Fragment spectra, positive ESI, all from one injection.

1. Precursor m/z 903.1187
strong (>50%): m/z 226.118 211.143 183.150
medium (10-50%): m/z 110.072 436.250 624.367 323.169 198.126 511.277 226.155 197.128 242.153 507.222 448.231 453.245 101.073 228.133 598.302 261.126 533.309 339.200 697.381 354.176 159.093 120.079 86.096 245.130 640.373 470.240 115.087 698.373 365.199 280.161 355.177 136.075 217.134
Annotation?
Low-mass fragments fit 115.087 C5H11N2O+, 86.096 C5H12N+. Retention time: 302 s.

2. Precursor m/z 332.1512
strong (>50%): m/z 149.060 [C9H9O2+ loss of C9H13NO3]
medium (10-50%): m/z 105.036 150.064
weak (<10%): m/z 268.963 247.098 202.035 223.047 210.926 185.029 204.949 285.711 308.978 284.982 130.995 267.054 277.011 128.994 164.994 213.069 [C17H9+ loss of CH13NO5] 312.907
Annotation?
Tentatively Diethylene glycol dibenzoate, O=C(OCCOCCOC(=O)c1ccccc1)c1ccccc1 (C18H18O5, [M+NH4]+). A better scan would help confirm this. Confidence 0.70. Retention time: 183 s.
Chance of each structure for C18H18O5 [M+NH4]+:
  Diethylene glycol dibenzoate, O=C(OCCOCCOC(=O)c1ccccc1)c1ccccc1: 70%
  none of these: 30%

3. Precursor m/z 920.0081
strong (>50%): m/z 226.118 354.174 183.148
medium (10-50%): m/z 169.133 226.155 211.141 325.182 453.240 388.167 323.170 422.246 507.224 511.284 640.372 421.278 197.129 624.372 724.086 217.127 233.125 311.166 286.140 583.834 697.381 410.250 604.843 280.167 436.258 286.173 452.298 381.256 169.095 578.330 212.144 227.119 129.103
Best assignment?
Low-mass fragments fit 129.103 C6H13N2O+. Retention time: 320 s.

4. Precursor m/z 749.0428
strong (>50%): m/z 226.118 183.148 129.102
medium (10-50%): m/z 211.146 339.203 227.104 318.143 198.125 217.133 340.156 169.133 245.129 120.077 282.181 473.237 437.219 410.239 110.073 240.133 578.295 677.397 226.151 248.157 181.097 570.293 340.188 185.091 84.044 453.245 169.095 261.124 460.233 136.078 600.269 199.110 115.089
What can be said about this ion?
Low-mass fragments fit 129.102 C6H13N2O+, 84.044 C4H6NO+. Commonly read as 84.044 (glutamate or glutamine fragment), though other structures fit. Retention time: 280 s.

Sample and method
Source: Homo sapiens
Mass spectrometer: maXis
Method: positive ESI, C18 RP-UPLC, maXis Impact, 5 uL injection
Material: breast milk
Extract: methanol-water (4:1)
Clinical group: healthy
